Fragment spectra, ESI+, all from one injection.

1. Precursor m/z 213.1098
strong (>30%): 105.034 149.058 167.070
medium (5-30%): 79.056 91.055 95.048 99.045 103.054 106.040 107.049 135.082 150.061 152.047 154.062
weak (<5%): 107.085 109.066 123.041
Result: Ion C11H17O4+, likely [M+H]+ of C11H16O4; structure open. Estimated probability 0.85. Eluted at 149 s.
Peak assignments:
167.070: C9H11O3+ (C2H6O lost)
149.058: C9H9O2+ (C2H8O2 lost)
135.082: C9H11O+ (C2H6O3 lost)
109.066: C7H9O+
107.085: C8H11+
107.049: C7H7O+
105.034: C7H5O+
103.054: C8H7+
99.045: C5H7O2+
95.048: C6H7O+
91.055: C7H7+
79.056: C6H7+
Structure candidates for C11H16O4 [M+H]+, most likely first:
4-(3-hydroxypropyl)-2,6-dimethoxyphenol, COc1cc(CCCO)cc(OC)c1O, p=0.11
2-[2-hydroxyethoxy(phenyl)methoxy]ethanol, OCCOC(OCCO)c1ccccc1, p=0.04
something else, p=0.85

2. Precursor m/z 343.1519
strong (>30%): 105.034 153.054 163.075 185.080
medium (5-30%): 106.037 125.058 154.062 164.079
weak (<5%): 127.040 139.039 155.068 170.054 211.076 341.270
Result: Ion C20H23O5+, likely [M+H]+ of C20H22O5; structure open. Estimated probability 0.83. Eluted at 150 s.
Peak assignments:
185.080: C9H13O4+
163.075: C10H11O2+
153.054: C8H9O3+
125.058: C7H9O2+
105.034: C7H5O+
Structure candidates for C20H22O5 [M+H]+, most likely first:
Di(propylene glycol) dibenzoate, CC(COCC(C)OC(=O)c1ccccc1)OC(=O)c1ccccc1, p=0.30
2-(2-benzoyloxypropoxy)propyl benzoate, CC(COC(=O)c1ccccc1)OCC(C)OC(=O)c1ccccc1, p=0.19
3-(3-benzoyloxypropoxy)propyl benzoate, O=C(OCCCOCCCOC(=O)c1ccccc1)c1ccccc1, p=0.10
2-(1-benzoyloxypropan-2-yloxy)propyl benzoate, CC(COC(=O)c1ccccc1)OC(C)COC(=O)c1ccccc1, p=0.06
something else, p=0.35

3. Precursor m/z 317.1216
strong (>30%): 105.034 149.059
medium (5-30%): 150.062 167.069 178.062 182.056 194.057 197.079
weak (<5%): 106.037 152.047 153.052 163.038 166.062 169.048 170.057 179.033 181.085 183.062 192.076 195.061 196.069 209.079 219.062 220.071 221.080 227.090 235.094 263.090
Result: Tentative composition C14H21O8+. This spectrum alone may not be enough to confirm it. Estimated probability 0.56. Eluted at 151 s.
Peak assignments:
209.079: C11H13O4+
197.079: C10H13O4+
167.069: C9H11O3+
149.059: C9H9O2+
105.034: C7H5O+

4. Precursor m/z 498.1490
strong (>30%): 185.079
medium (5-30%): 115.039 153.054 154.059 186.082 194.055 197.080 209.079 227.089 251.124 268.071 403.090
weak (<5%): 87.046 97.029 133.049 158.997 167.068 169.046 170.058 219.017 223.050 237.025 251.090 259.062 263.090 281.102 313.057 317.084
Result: Tentative composition C19H29N3NaO9S+. This ion alone may not settle the call. Estimated probability 0.72. Eluted at 151 s.
Peak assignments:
197.080: C10H13O4+
153.054: C8H9O3+
115.039: C5H7O3+

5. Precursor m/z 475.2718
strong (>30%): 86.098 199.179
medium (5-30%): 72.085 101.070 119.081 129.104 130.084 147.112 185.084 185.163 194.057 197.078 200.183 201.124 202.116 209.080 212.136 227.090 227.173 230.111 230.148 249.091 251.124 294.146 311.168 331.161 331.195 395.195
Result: Fragments with one fitting formula: 101.070 C4H9N2O+. Eluted at 154 s.

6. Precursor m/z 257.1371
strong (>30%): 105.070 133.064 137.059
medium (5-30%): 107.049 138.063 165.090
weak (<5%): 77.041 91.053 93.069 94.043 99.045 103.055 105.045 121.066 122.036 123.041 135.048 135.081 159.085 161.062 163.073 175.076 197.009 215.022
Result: Tentatively 2-[4-(3-Hydroxypropyl)-2-methoxyphenoxy]-1,3-propanediol, COc1cc(CCCO)ccc1OC(CO)CO (C13H20O5, [M+H]+). Estimated probability 0.62. Eluted at 156 s.
Peak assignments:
165.090: C10H13O2+ (C3H8O3 lost)
163.073: C10H11O2+ (C3H10O3 lost)
137.059: C8H9O2+
133.064: C9H9O+
107.049: C7H7O+
105.070: C8H9+
103.055: C8H7+
93.069: C7H9+
Structure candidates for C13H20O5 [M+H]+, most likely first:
2-[4-(3-Hydroxypropyl)-2-methoxyphenoxy]-1,3-propanediol, COc1cc(CCCO)ccc1OC(CO)CO, p=0.62
something else, p=0.38

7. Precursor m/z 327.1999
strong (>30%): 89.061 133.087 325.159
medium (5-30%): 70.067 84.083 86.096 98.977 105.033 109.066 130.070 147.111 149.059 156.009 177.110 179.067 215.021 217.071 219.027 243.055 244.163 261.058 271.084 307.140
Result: Fragments with one fitting formula: 147.111 C6H15N2O2+, 109.066 C7H9O+, 89.061 C4H9O2+, 86.096 C5H12N+, 70.067 C4H8N+. Eluted at 157 s.

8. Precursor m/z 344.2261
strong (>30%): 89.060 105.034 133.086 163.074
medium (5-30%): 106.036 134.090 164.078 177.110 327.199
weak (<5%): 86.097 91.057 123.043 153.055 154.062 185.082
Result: [M+NH4]+ of C14H30O8, probably heptaethylene glycol, OCCOCCOCCOCCOCCOCCOCCO. Class: Organooxygen compounds. Estimated probability 0.89. Eluted at 158 s.
Peak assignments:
327.199: C14H31O8+ (NH3 lost)
177.110: C8H17O4+ (piece *CCOCCOCCOCCO)
163.074: C10H11O2+
133.086: C6H13O3+ (piece *CCOCCOCCO)
105.034: C7H5O+
89.060: C4H9O2+ (piece *CCOCCO)
Structure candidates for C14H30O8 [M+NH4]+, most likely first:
heptaethylene glycol, OCCOCCOCCOCCOCCOCCOCCO, p=0.89
something else, p=0.11

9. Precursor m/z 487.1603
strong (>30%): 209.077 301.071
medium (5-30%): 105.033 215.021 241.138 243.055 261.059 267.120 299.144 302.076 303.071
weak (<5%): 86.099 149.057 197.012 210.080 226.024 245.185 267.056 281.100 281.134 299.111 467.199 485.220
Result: Tentative formulas, best first: C17H31N2O12S+ (93% of fragment height). Eluted at 161 s.

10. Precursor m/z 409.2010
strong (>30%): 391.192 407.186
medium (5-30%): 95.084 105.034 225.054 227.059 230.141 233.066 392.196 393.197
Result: Tentative formulas, best first: C17H33N2O7S+ (93% of fragment height). Eluted at 163 s.

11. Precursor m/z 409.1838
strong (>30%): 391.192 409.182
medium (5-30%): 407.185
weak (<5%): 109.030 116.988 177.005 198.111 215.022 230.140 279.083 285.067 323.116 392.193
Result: Tentative composition C19H30NaO8+. This scan alone may not settle the call. Eluted at 165 s.

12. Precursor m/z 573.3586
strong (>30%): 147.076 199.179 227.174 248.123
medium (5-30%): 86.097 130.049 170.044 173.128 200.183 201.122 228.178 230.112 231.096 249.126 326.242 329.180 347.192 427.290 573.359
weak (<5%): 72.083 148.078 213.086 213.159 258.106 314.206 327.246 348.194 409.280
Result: [M+H]+ of C26H48N6O8; a weak lead is CCC(C)C(NC(=O)C(N)CC(C)C)C(=O)NC(C(=O)NC(C(=O)NC(CCC(N)=O)C(=O)O)C(C)O)C(C)C or something close to it. Estimated probability 0.52. Eluted at 167 s.
Peak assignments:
573.359: C26H49N6O8+ precursor
347.192: C14H27N4O6+
248.123: C9H18N3O5+
230.112: C9H16N3O4+
227.174: C12H23N2O2+
201.122: C9H17N2O3+
199.179: C11H23N2O+
173.128: C8H17N2O2+
147.076: C5H11N2O3+
130.049: C5H8NO3+
86.097: C5H12N+
Structure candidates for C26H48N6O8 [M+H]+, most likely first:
CCC(C)C(NC(=O)C(N)CC(C)C)C(=O)NC(C(=O)NC(C(=O)NC(CCC(N)=O)C(=O)O)C(C)O)C(C)C, p=0.25
something else, p=0.75

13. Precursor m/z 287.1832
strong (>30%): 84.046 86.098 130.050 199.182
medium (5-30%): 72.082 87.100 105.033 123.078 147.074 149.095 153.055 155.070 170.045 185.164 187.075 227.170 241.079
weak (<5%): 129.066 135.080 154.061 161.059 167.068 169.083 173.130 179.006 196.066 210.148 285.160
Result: Fragments with one fitting formula: 84.046 C4H6NO+, 72.082 C4H10N+. Eluted at 167 s.

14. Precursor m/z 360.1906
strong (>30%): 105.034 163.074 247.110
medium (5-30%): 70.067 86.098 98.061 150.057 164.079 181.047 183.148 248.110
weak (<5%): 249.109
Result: Ion C19H26N3O4+, likely [M+H]+ of C19H25N3O4; structure open. Class: Polypeptides. This scan alone may not settle the call. Estimated probability 0.88. Eluted at 169 s.
Peak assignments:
249.109: C14H17O4+
247.110: C18H15O+
183.148: C10H19N2O+
163.074: C10H11O2+
105.034: C7H5O+
98.061: C5H8NO+
86.098: C5H12N+
70.067: C4H8N+
Structure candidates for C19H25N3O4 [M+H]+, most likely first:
Pro-Phe-Pro, O=C(NC(Cc1ccccc1)C(=O)N1CCCC1C(=O)O)C1CCCN1, p=0.46
Phe-Pro-Pro, NC(Cc1ccccc1)C(=O)N1CCCC1C(=O)N1CCCC1C(=O)O, p=0.06
something else, p=0.48

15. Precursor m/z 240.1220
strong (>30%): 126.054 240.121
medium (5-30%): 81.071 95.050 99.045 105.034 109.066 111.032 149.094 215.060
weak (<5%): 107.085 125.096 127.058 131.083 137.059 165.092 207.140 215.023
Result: Ion C12H18NO4+, likely [M+H]+ of C12H17NO4; structure open. Estimated probability 0.72. Eluted at 169 s.
Peak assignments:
240.121: C12H18NO4+ precursor
165.092: C10H13O2+ (C2H5NO2 lost)
149.094: C10H13O+ (C2H5NO3 lost)
137.059: C8H9O2+
126.054: C6H8NO2+
125.096: C8H13O+
109.066: C7H9O+
107.085: C8H11+
105.034: C7H5O+
99.045: C5H7O2+
95.050: C6H7O+
81.071: C6H9+

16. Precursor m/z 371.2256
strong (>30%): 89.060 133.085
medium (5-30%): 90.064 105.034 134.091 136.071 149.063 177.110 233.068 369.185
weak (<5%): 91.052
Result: [M+H]+ of C16H34O9, probably Octaethylene glycol, OCCOCCOCCOCCOCCOCCOCCOCCO. Class: Organooxygen compounds. Estimated probability 0.89. Eluted at 170 s.
Peak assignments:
177.110: C8H17O4+ (piece *CCOCCOCCOCCO)
133.085: C6H13O3+ (piece *CCOCCOCCO)
105.034: C7H5O+
89.060: C4H9O2+ (piece *CCOCCO)
Structure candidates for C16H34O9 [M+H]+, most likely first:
Octaethylene glycol, OCCOCCOCCOCCOCCOCCOCCOCCO, p=0.89
something else, p=0.11

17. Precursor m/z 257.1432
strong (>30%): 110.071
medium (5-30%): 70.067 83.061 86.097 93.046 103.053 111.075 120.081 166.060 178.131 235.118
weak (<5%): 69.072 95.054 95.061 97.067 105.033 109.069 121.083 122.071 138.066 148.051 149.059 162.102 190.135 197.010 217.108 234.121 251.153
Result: Fragments with one fitting formula: 86.097 C5H12N+, 83.061 C4H7N2+. Eluted at 171 s.

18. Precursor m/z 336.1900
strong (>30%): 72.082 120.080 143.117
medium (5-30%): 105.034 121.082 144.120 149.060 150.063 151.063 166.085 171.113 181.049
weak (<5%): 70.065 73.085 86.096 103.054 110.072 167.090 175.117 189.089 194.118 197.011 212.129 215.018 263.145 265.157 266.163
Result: [M+H]+ of C17H25N3O4; a weak lead is Ala-Val-Phe, CC(N)C(=O)NC(C(=O)NC(Cc1ccccc1)C(=O)O)C(C)C or something close to it. Class: Polypeptides. Estimated probability 0.53. Eluted at 172 s.
Peak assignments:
181.049: C9H9O4+
171.113: C8H15N2O2+
166.085: C9H12NO2+
149.060: C9H9O2+
143.117: C7H15N2O+
120.080: C8H10N+
105.034: C7H5O+
72.082: C4H10N+
Structure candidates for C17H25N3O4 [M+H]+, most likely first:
Ala-Val-Phe, CC(N)C(=O)NC(C(=O)NC(Cc1ccccc1)C(=O)O)C(C)C, p=0.25
Val-Ala-Phe, CC(NC(=O)C(N)C(C)C)C(=O)NC(Cc1ccccc1)C(=O)O, p=0.07
something else, p=0.68

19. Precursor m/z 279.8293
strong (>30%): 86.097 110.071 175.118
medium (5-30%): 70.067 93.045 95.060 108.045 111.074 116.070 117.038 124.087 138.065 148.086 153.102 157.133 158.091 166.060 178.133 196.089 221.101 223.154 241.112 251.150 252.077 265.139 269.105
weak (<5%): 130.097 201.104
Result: Not annotated. Eluted at 172 s.

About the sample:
Source: Homo sapiens
Instrument: maXis
Study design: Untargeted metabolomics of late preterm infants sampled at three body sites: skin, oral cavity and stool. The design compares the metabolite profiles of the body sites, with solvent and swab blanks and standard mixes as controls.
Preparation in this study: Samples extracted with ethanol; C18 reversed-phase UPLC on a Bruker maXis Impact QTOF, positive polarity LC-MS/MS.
Material: oral cavity swab
Method: C18 RP-UPLC maXis Impact positive mode
Clinical group: healthy late preterm infant
Tags: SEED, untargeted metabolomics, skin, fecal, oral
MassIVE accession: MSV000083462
